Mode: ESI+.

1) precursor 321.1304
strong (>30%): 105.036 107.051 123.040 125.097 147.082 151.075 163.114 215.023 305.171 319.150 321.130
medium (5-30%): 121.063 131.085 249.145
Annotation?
Ion formula probably C17H21O6+. A better scan would help confirm this. It comes off at 4.1 min.

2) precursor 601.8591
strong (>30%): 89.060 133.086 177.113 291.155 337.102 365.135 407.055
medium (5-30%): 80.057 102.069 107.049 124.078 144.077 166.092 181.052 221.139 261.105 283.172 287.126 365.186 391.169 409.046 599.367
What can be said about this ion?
Low-mass fragments fit 89.060 C4H9O2+. Formula: undetermined. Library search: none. It comes off at 4.1 min.

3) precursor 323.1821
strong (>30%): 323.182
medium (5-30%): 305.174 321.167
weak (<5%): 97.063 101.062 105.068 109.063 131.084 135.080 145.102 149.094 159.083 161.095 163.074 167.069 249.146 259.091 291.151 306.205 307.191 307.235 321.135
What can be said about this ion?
Ion formula probably C18H27O5+. A better scan would help confirm this. Estimated probability 0.78. It comes off at 4.1 min.
Peaks: 323.182 C18H27O5+ precursor | 305.174 C18H25O4+ (loss of H2O) | 249.146 C15H21O3+ (loss of C3H6O2) | 167.069 C9H11O3+ (loss of C9H16O2) | 163.074 C10H11O2+ (loss of C8H16O3) | 161.095 C11H13O+ (loss of C7H14O4) | 149.094 C10H13O+ (loss of C8H14O4) | 145.102 C11H13+ (loss of C7H14O5) | 135.080 C9H11O+ (loss of C9H16O4) | 131.084 C10H11+ (loss of C8H16O5) | 109.063 C7H9O+ | 105.068 C8H9+ | 97.063 C6H9O+

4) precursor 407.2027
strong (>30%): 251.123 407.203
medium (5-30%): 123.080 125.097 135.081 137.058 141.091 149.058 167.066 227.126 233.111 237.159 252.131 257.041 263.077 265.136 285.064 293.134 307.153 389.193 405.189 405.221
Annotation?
Ion formula probably C20H32NaO7+. Estimated probability 0.69. It comes off at 4.2 min.
Peaks: 407.203 C20H32NaO7+ precursor | 389.193 C20H30NaO6+ (loss of H2O) | 293.134 C14H22NaO5+ (loss of C6H10O2) | 251.123 C12H20NaO4+ (loss of C8H12O3) | 167.066 C7H12NaO3+ | 141.091 C8H13O2+ | 135.081 C9H11O+ | 125.097 C8H13O+ | 123.080 C8H11O+

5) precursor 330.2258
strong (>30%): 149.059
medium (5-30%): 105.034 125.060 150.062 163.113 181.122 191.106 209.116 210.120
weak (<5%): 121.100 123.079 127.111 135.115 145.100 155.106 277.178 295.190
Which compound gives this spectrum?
Ion C17H32NO5+, likely [M+NH4]+ of C17H28O5; structure open. A better scan would help confirm this. Estimated probability 0.75. It comes off at 4.3 min.
Peaks: 295.190 C17H27O4+ (loss of H2O + NH3) | 181.122 C11H17O2+ (loss of C6H15NO3) | 163.113 C11H15O+ (loss of C6H17NO4) | 149.059 C9H9O2+ (loss of C8H23NO3) | 127.111 C8H15O+ | 125.060 C7H9O2+ | 105.034 C7H5O+

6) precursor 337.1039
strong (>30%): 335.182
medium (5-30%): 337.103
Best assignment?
Ion formula probably C18H18NaO5+. A better scan would help confirm this. Some main peaks are unassigned, so the spectrum may be mixed. It comes off at 4.3 min.

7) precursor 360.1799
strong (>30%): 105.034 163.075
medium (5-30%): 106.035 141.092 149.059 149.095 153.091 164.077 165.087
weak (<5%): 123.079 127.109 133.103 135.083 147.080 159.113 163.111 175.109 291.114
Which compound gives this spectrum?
Tentatively Di(propylene glycol) dibenzoate, CC(COCC(C)OC(=O)c1ccccc1)OC(=O)c1ccccc1 (C20H22O5, [M+NH4]+). Likely class: Benzene and substituted derivatives. Estimated probability 0.61. It comes off at 4.4 min.
Ranked candidates for C20H22O5 [M+NH4]+: Di(propylene glycol) dibenzoate, CC(COCC(C)OC(=O)c1ccccc1)OC(=O)c1ccccc1: 61% | 2-(2-benzoyloxypropoxy)propyl benzoate, CC(COC(=O)c1ccccc1)OCC(C)OC(=O)c1ccccc1: 14% | 2-(1-benzoyloxypropan-2-yloxy)propyl benzoate, CC(COC(=O)c1ccccc1)OC(C)COC(=O)c1ccccc1: 6% | 3-(3-benzoyloxypropoxy)propyl benzoate, O=C(OCCCOCCCOC(=O)c1ccccc1)c1ccccc1: 4% | other: 15%
Peaks: 175.109 C12H15O+ (loss of C8H11NO4) | 163.111 C11H15O+ (loss of C9H11NO4) | 163.075 C10H11O2+ (loss of C10H15NO3) | 153.091 C9H13O2+ | 149.095 C10H13O+ | 149.059 C9H9O2+ | 147.080 C10H11O+ | 141.092 C8H13O2+ | 133.103 C10H13+ | 105.034 C7H5O+

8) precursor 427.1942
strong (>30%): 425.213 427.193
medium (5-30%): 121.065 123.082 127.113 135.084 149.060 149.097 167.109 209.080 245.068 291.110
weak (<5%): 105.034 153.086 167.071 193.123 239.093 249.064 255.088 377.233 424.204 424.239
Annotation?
Ion formula C19H32NaO9+; adduct and structure open. This ion alone may not settle the call. It comes off at 4.4 min.

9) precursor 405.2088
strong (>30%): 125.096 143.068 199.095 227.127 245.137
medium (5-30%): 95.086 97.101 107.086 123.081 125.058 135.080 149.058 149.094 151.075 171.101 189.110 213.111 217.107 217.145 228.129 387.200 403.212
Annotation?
Ion formula probably C19H33O9+. It comes off at 4.4 min.
Peaks: 387.200 C19H31O8+ (loss of H2O) | 245.137 C12H21O5+ (loss of C7H12O4) | 227.127 C12H19O4+ (loss of C7H14O5) | 217.145 C11H21O4+ (loss of C8H12O5) | 217.107 C10H17O5+ (loss of C9H16O4) | 213.111 C11H17O4+ (loss of C8H16O5) | 199.095 C10H15O4+ | 189.110 C9H17O4+ | 171.101 C9H15O3+ | 151.075 C9H11O2+ | 149.094 C10H13O+ | 149.058 C9H9O2+ | 143.068 C7H11O3+ | 135.080 C9H11O+ | 125.096 C8H13O+ | 125.058 C7H9O2+ | 123.081 C8H11O+ | 107.086 C8H11+ | 97.101 C7H13+ | 95.086 C7H11+

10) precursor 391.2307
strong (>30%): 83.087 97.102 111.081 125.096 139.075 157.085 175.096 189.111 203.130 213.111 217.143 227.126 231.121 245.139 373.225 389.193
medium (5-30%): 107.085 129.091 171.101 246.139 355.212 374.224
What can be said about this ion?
Ion formula probably C19H35O8+. It comes off at 4.4 min.
Peaks: 373.225 C19H33O7+ (loss of H2O) | 355.212 C19H31O6+ (loss of 2 H2O) | 245.139 C12H21O5+ (loss of C7H14O3) | 231.121 C11H19O5+ (loss of C8H16O3) | 227.126 C12H19O4+ (loss of C7H16O4) | 217.143 C11H21O4+ (loss of C8H14O4) | 213.111 C11H17O4+ (loss of C8H18O4) | 203.130 C10H19O4+ (loss of C9H16O4) | 189.111 C9H17O4+ | 175.096 C8H15O4+ | 171.101 C9H15O3+ | 157.085 C8H13O3+ | 139.075 C8H11O2+ | 129.091 C7H13O2+ | 125.096 C8H13O+ | 111.081 C7H11O+ | 107.085 C8H11+ | 97.102 C7H13+

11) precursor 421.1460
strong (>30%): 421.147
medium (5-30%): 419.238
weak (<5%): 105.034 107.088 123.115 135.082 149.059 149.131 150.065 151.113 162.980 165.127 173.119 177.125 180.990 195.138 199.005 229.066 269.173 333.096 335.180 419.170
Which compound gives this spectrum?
Ion formula probably C19H26NaO9+. A better scan would help confirm this. It comes off at 4.5 min.

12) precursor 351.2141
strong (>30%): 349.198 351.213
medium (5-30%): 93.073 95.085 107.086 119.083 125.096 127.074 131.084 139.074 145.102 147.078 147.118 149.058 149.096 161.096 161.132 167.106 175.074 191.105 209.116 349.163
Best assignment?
Ion formula probably C20H31O5+. A better scan would help confirm this. It comes off at 4.5 min.

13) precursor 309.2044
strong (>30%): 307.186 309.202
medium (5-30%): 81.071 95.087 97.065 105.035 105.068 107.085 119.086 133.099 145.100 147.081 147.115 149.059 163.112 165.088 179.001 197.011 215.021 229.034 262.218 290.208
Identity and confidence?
Low-mass fragments fit 95.087 C7H11+, 81.071 C6H9+. Formula: undetermined. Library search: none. It comes off at 4.5 min.

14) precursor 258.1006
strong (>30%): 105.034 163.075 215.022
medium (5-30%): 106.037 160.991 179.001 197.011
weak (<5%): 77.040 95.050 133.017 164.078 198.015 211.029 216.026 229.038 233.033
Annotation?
Probably not a sample metabolite as such: calcium adduct ion, CaC10H20NO4+. Estimated probability 0.52. It comes off at 4.5 min.

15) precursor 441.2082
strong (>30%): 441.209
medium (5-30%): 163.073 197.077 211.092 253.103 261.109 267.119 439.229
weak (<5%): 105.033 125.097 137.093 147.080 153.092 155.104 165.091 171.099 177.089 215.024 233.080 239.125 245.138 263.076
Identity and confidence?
Ion formula probably C20H34NaO9+. It comes off at 4.6 min.
Peaks: 441.209 C20H34NaO9+ precursor | 267.119 C12H20NaO5+ (loss of C8H14O4) | 261.109 C13H18NaO4+ (loss of C7H16O5) | 253.103 C11H18NaO5+ (loss of C9H16O4) | 211.092 C9H16NaO4+ | 197.077 C8H14NaO4+ | 171.099 C7H16NaO3+ | 165.091 C10H13O2+ | 163.073 C8H12NaO2+ | 155.104 C7H16NaO2+ | 153.092 C9H13O2+ | 147.080 C10H11O+ | 137.093 C7H14NaO+ | 125.097 C8H13O+ | 105.033 C7H5O+

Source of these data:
Species: Homo sapiens
Acquired on: maXis
Study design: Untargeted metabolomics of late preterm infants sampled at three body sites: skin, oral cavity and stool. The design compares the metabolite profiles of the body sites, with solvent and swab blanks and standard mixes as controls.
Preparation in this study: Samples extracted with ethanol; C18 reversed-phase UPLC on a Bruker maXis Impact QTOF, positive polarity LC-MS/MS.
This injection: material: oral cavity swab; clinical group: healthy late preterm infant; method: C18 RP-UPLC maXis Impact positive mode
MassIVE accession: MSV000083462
